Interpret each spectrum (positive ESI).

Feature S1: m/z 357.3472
121.0651  26, 165.0912  24,
296.2950  1000 "C19H38NO+ (loss of C2H7NO)", 297.2983  177
ID: [M+H]+ of C21H44N2O2; a weak lead is 3-(hexadecanoylamino)-N,N-dimethylpropan-1-amine oxide, CCCCCCCCCCCCCCCC(=O)NCCC[N+](C)(C)[O-] or something close to it. Class: Fatty Acyls. Eluted at 270 s.
Candidates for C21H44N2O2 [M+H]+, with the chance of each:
3-(hexadecanoylamino)-N,N-dimethylpropan-1-amine oxide, CCCCCCCCCCCCCCCC(=O)NCCC[N+](C)(C)[O-], p=0.63
not listed, p=0.37

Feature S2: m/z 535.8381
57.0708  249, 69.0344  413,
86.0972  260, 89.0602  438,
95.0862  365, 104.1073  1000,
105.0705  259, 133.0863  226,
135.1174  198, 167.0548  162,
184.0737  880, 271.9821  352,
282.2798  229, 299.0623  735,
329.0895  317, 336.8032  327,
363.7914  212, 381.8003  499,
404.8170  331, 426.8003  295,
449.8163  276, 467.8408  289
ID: Low-mass fragments fit 135.1174 C10H15+, 133.0863 C6H13O3+, 105.0705 C8H9+, 104.1073 C5H14NO+, 95.0862 C7H11+, 89.0602 C4H9O2+, 86.0972 C5H12N+, 69.0344 C4H5O+. No formula scored well. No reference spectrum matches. Eluted at 271 s.

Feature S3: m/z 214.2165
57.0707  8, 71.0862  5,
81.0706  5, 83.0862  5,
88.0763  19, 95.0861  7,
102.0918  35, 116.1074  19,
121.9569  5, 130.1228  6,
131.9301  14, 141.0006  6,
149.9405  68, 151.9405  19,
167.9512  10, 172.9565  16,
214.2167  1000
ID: Likely formula C13H27NO ([M+H]+, ion C13H28NO+). Eluted at 264 s.

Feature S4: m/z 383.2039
95.0861  6, 97.1017  10 "C7H13+",
98.1052  5, 207.0637  21 "C9H12NaO4+ (loss of C9H20O3)",
211.0572  5, 225.0732  6,
253.0680  10, 267.1207  116 "C12H20NaO5+ (loss of C6H12O2)",
268.1238  17, 271.0782  6,
281.1364  82 "C13H22NaO5+ (loss of C5H10O2)", 327.1417  248 "C14H24NaO7+ (loss of C4H8)",
328.1447  30, 383.2043  1000 "C18H32NaO7+ (precursor)"
ID: [M+Na]+ of C18H32O7, probably Tributyl citrate, CCCCOC(=O)CC(O)(CC(=O)OCCCC)C(=O)OCCCC. Class: Carboxylic acids and derivatives. Eluted at 272 s.
Candidates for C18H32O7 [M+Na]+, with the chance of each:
Tributyl citrate, CCCCOC(=O)CC(O)(CC(=O)OCCCC)C(=O)OCCCC, p=0.88
tris(2-methylpropyl) 2-hydroxypropane-1,2,3-tricarboxylate, CC(C)COC(=O)CC(O)(CC(=O)OCC(C)C)C(=O)OCC(C)C, p=0.06
not listed, p=0.06

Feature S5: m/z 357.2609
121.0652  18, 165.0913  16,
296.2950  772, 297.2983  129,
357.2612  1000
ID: Ion formula C18H38NaO5+; adduct and structure open. This ion alone may not settle the call. Eluted at 270 s.

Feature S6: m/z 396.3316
57.0707  71 "C4H9+", 71.0863  118 "C5H11+",
85.1018  141 "C6H13+", 89.0603  1000 "C4H9O2+",
90.0635  30, 99.1174  20,
107.0708  43 "C4H11O3+", 119.0859  54 "C9H11+",
130.0867  24, 133.0861  740 "C6H13O3+",
134.0893  39, 135.0805  21,
151.0967  59 "C6H15O4+", 177.1125  82 "C8H17O4+",
195.1230  46 "C8H19O5+", 197.2014  34,
239.1489  168 "C10H23O6+ (loss of C10H23N)", 377.3507  30
ID: [M+NH4]+ of C20H42O6; a weak lead is 2-[2-[2-[2-(2-decoxyethoxy)ethoxy]ethoxy]ethoxy]ethanol, CCCCCCCCCCOCCOCCOCCOCCOCCO or something close to it. Class: Organooxygen compounds. Eluted at 269 s.
Candidates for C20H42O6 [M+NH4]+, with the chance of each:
2-[2-[2-[2-(2-decoxyethoxy)ethoxy]ethoxy]ethoxy]ethanol, CCCCCCCCCCOCCOCCOCCOCCOCCO, p=0.51
CCCCC(C)CCCCOCCOCCOCCOCCOCCO, p=0.06
CCCCCCC(C)CCOCCOCCOCCOCCOCCO, p=0.05
CC(C)CCCCCCCOCCOCCOCCOCCOCCO, p=0.04
CCCCCC(C)CCCOCCOCCOCCOCCOCCO, p=0.04
not listed, p=0.30

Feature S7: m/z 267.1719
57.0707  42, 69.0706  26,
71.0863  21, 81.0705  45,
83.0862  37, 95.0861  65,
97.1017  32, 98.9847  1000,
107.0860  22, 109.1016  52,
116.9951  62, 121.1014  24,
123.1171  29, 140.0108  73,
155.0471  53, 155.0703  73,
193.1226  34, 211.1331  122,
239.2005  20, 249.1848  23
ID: Low-mass fragments fit 109.1016 C8H13+, 95.0861 C7H11+. Formula candidates: C12H28O4P+ 0.44. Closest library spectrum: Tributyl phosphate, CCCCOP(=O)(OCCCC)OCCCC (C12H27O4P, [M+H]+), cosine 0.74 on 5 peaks; too weak to name it. Eluted at 263 s.

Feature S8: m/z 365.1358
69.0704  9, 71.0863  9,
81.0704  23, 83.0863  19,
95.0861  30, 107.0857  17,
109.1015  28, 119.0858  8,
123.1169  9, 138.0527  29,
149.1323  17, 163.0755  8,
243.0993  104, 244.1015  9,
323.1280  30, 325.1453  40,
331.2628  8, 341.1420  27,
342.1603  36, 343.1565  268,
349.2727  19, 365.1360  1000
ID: Likely formula C20H22O5 ([M+Na]+, ion C20H22NaO5+). Eluted at 266 s.

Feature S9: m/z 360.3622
58.0660  67 "C3H8N+", 72.0814  33 "C4H10N+",
81.0706  15 "C6H9+", 83.0863  23 "C6H11+",
91.0546  307 "C7H7+", 92.0580  24,
95.0857  25 "C7H11+", 99.0921  30,
100.0760  12, 109.1015  25 "C8H13+",
116.0529  15, 123.1170  13 "C9H15+",
129.0184  26, 165.1276  15,
226.2169  121, 268.3003  312 "C18H38N+ (loss of C7H8)",
269.3033  49, 296.2945  24,
297.2971  69, 298.3018  278,
299.3035  31, 360.3628  1000 "C25H46N+ (precursor)"
ID: [M]+ of C25H46N; a weak lead is Cetalkonium, CCCCCCCCCCCCCCCC[N+](C)(C)Cc1ccccc1 or something close to it. Class: Benzene and substituted derivatives. Eluted at 264 s.
Candidates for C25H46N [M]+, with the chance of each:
Cetalkonium, CCCCCCCCCCCCCCCC[N+](C)(C)Cc1ccccc1, p=0.56
benzyl-ethyl-methyl-pentadecylazanium, CCCCCCCCCCCCCCC[N+](C)(CC)Cc1ccccc1, p=0.07
not listed, p=0.37

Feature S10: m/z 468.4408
62.0609  127 "C2H8NO+", 83.0859  20,
85.0654  50 "C5H9O+", 89.0603  51,
98.1064  28, 102.0916  78 "C5H12NO+",
123.1171  63 "C9H15+", 133.0857  28,
149.0227  21, 184.1695  24,
311.2943  366 "C20H39O2+ (loss of C9H19NO)", 312.2967  54,
328.3212  162 "C20H42NO2+ (loss of C9H16O)", 368.3523  1000 "C23H46NO2+ (loss of C6H12O)",
369.3556  188, 412.3783  21,
468.4416  286 "C29H58NO3+ (precursor)"
ID: [M+H]+ of C29H57NO3; probably CCCCCCCCCCCCCCCCCC(=O)OCCN1C(C)(C)CC(O)CC1(C)C or a near isomer. Eluted at 269 s.
Candidates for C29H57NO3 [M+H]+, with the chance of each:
CCCCCCCCCCCCCCCCCC(=O)OCCN1C(C)(C)CC(O)CC1(C)C, p=0.71
not listed, p=0.29

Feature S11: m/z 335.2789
57.0707  139 "C4H9+", 67.0551  50 "C5H7+",
69.0707  32, 71.0864  168 "C5H11+",
81.0705  100 "C6H9+", 83.0861  56 "C6H11+",
85.1018  176 "C6H13+", 89.0603  1000,
90.0637  35, 95.0861  149 "C7H11+",
97.1016  49 "C7H13+", 107.0707  101 "C4H11O3+",
109.1017  116 "C8H13+", 121.1014  56 "C9H13+",
123.1172  65 "C9H15+", 133.0861  421,
135.1170  59 "C10H15+", 149.1326  38,
151.0965  99 "C6H15O4+ (loss of C12H24O)", 177.1121  36,
195.1228  128 "C8H19O5+ (loss of C10H20)", 317.2839  50
ID: [M+H]+ of C18H38O5; a weak lead is 2-[2-[2-(2-decoxyethoxy)ethoxy]ethoxy]ethanol, CCCCCCCCCCOCCOCCOCCOCCO or something close to it. Class: Organooxygen compounds. Eluted at 271 s.
Candidates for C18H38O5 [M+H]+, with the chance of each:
2-[2-[2-(2-decoxyethoxy)ethoxy]ethoxy]ethanol, CCCCCCCCCCOCCOCCOCCOCCO, p=0.66
not listed, p=0.34

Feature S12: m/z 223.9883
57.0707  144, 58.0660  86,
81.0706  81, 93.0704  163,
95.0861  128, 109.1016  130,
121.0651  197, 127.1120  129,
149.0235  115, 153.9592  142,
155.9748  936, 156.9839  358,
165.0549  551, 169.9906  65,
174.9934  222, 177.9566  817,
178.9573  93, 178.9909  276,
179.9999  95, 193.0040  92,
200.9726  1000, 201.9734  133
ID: No formula scored well. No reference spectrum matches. Eluted at 266 s.

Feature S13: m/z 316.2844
70.0659  39, 88.0763  526 "C4H10NO+",
95.0860  25, 106.0866  1000 "C4H12NO2+",
107.0904  31, 255.2320  210 "C16H31O2+ (loss of C2H7NO)",
256.2350  29, 298.2744  27,
316.2837  25 "C18H38NO3+ (precursor)"
ID: [M+H]+ of C18H37NO3; probably N,N-bis(2-hydroxyethyl)tetradecanamide, CCCCCCCCCCCCCC(=O)N(CCO)CCO or a near isomer. Class: Fatty Acyls. Eluted at 270 s.
Candidates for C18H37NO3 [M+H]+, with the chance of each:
N,N-bis(2-hydroxyethyl)tetradecanamide, CCCCCCCCCCCCCC(=O)N(CCO)CCO, p=0.73
not listed, p=0.27

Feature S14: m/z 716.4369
81.0707  37, 87.0446  108 "C4H7O2+",
89.0603  685, 95.0860  36,
98.1050  39, 104.1074  49,
105.0703  1000 "C8H9+", 106.0738  61,
107.0706  34, 118.0502  47,
121.0652  182 "C8H9O+", 130.0863  60,
131.0861  70 "C10H11+", 133.0861  446,
147.0806  187 "C10H11O+", 149.0962  57 "C10H13O+",
165.0911  53 "C10H13O2+", 177.1125  65,
184.0735  250 "C9H12O4+•", 225.1273  221 "C16H17O+",
226.1306  34, 269.1525  52
ID: Best ion formula, uncertain: C40H62NO10+. Eluted at 268 s.

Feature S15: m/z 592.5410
65.9499  11, 98.1095  11,
104.1075  32 "C5H14NO+", 163.1486  33 "C12H19+",
180.1750  148 "C12H22N+", 181.1586  20,
197.2015  312 "C12H25N2+", 198.1857  300 "C12H24NO+",
199.1884  20, 376.3679  44,
377.3528  329 "C24H45N2O+", 378.3346  156,
379.3401  32, 394.3794  309 "C24H48N3O+ (loss of C12H22O2)",
395.3826  49, 556.5175  19,
574.5314  520 "C36H68N3O2+ (loss of H2O)", 575.5337  161,
592.5416  1000 "C36H70N3O3+ (precursor)"
ID: [M+H]+ of C36H69N3O3; best candidate, uncertain: 1,14,27-triazacyclononatriacontane-2,15,28-trione, O=C1CCCCCCCCCCCNC(=O)CCCCCCCCCCCNC(=O)CCCCCCCCCCCN1. Eluted at 270 s.
Candidates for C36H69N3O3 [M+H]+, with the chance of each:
1,14,27-triazacyclononatriacontane-2,15,28-trione, O=C1CCCCCCCCCCCNC(=O)CCCCCCCCCCCNC(=O)CCCCCCCCCCCN1, p=0.53
not listed, p=0.47

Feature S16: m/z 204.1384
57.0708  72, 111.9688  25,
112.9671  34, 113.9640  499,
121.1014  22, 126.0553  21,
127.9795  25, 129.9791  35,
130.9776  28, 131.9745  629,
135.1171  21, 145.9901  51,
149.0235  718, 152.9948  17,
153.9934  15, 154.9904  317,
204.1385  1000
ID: Best ion formula, uncertain: C13H18NO+. The call may need more than this one scan. Much of the strong signal is not assigned to this ion. Eluted at 265 s.

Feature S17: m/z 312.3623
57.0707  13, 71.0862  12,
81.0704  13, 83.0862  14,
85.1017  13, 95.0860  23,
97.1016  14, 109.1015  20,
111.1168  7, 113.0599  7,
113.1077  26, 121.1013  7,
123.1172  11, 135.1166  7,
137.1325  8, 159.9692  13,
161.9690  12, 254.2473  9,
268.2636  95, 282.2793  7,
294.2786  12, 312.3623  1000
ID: Best ion formula, uncertain: C21H46N+. The call may need more than this one scan. Eluted at 267 s.

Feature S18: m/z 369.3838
95.0861  79 "C7H11+", 99.0922  79 "C5H11N2+",
100.0762  116 "C5H10NO+", 109.1015  69 "C8H13+",
117.1027  54 "C5H13N2O+", 123.1172  50 "C9H15+",
187.0267  113, 189.0057  73,
203.0213  61, 215.0574  87,
271.0845  60, 283.1696  159,
309.1518  69, 310.2748  49,
324.3264  1000 "C21H42NO+ (loss of C2H7N)", 325.3295  190,
327.1621  71, 333.2790  144,
338.3063  82, 345.1580  74,
351.2892  74, 369.3849  377 "C23H49N2O+ (precursor)"
ID: Likely formula C23H48N2O ([M+H]+, ion C23H49N2O+). Eluted at 264 s.
Candidates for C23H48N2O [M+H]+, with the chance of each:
Stearamidopropyl dimethylamine, CCCCCCCCCCCCCCCCCC(=O)NCCCN(C)C, p=0.27
N-[3-(dimethylamino)propyl]-16-methylheptadecanamide, CC(C)CCCCCCCCCCCCCCC(=O)NCCCN(C)C, p=0.08
not listed, p=0.65

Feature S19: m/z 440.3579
57.0707  68 "C4H9+", 71.0863  112 "C5H11+",
85.1018  134 "C6H13+", 89.0603  1000 "C4H9O2+",
90.0636  33, 107.0707  41 "C4H11O3+",
130.0862  24, 133.0861  694 "C6H13O3+",
134.0894  31, 141.1639  21,
177.1123  133 "C8H17O4+", 195.1228  23,
239.1485  27, 283.1751  51 "C12H27O7+ (loss of C10H23N)"
ID: [M+NH4]+ of C22H46O7; a weak lead is CCCCCCCCCCOCCOCCOCCOCCOCCOCCO or something close to it. Class: Organooxygen compounds. Eluted at 269 s.
Candidates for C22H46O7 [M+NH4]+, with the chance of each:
CCCCCCCCCCOCCOCCOCCOCCOCCOCCO, p=0.63
CC(C)CCCCCCCOCCOCCOCCOCCOCCOCCO, p=0.06
not listed, p=0.31

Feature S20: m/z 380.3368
57.0708  80 "C4H9+", 71.0863  147 "C5H11+",
81.0707  25, 85.1018  117 "C6H13+",
89.0603  1000, 90.0636  38,
95.0862  42 "C7H11+", 107.0709  47 "C4H11O3+",
109.1014  23, 133.0861  525,
134.0896  27, 151.0967  31,
177.1125  43, 195.1229  114 "C8H19O5+ (loss of C12H27N)"
ID: [M+NH4]+ of C20H42O5; probably 3,6,9,12-Tetraoxatetracosan-1-ol, CCCCCCCCCCCCOCCOCCOCCOCCO or a near isomer. Eluted at 270 s.
Candidates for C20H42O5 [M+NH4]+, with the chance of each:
3,6,9,12-Tetraoxatetracosan-1-ol, CCCCCCCCCCCCOCCOCCOCCOCCO, p=0.80
2-[2-[2-[2-(5-methylundecoxy)ethoxy]ethoxy]ethoxy]ethanol, CCCCCCC(C)CCCCOCCOCCOCCOCCO, p=0.05
not listed, p=0.15

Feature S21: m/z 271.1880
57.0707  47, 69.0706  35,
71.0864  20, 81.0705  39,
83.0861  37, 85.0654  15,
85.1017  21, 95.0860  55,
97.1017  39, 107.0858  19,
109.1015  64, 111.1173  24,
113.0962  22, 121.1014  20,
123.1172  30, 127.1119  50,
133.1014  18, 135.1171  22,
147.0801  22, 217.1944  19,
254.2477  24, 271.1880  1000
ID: Low-mass fragments fit 85.1017 C6H13+, 71.0864 C5H11+, 69.0706 C5H9+, 57.0707 C4H9+. No formula scored well. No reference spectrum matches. Eluted at 267 s.

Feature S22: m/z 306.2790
67.0551  312 "C5H7+", 72.0452  540 "C3H6NO+",
81.0706  716 "C6H9+", 83.0863  177 "C6H11+",
95.0861  1000 "C7H11+", 107.0860  231 "C8H11+ (loss of C12H25NO)",
109.1016  739 "C8H13+ (loss of C12H23NO)", 114.0917  421 "C6H12NO+ (loss of C14H24)",
121.1014  323 "C9H13+ (loss of C11H23NO)", 123.1171  357 "C9H15+ (loss of C11H21NO)",
128.1073  439 "C7H14NO+ (loss of C13H22)", 135.1171  292 "C10H15+ (loss of C10H21NO)",
137.1326  203 "C10H17+ (loss of C10H19NO)", 142.1227  365 "C8H16NO+ (loss of C12H20)",
156.1386  354 "C9H18NO+ (loss of C11H18)", 170.1543  280 "C10H20NO+ (loss of C10H16)",
177.1641  241 "C13H21+ (loss of C7H15NO)", 184.1699  194 "C11H22NO+ (loss of C9H14)",
198.1856  165 "C12H24NO+ (loss of C8H12)", 243.2112  168 "C18H27+ (loss of C2H9NO)",
261.2214  241 "C18H29O+ (loss of C2H7N)", 306.2796  958 "C20H36NO+ (precursor)"
ID: Probably FA 18:3 amide of dimethylamine, C20H35NO, as [M+H]+. Eluted at 265 s.

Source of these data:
Organism or sample type: Mus musculus
Mass spectrometer: Q Exactive Plus
Study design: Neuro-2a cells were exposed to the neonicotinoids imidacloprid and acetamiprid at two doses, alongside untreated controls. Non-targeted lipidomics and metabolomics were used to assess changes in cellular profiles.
This injection: material: cells; strain: Neuro-2a; treatment: acetamiprid
Data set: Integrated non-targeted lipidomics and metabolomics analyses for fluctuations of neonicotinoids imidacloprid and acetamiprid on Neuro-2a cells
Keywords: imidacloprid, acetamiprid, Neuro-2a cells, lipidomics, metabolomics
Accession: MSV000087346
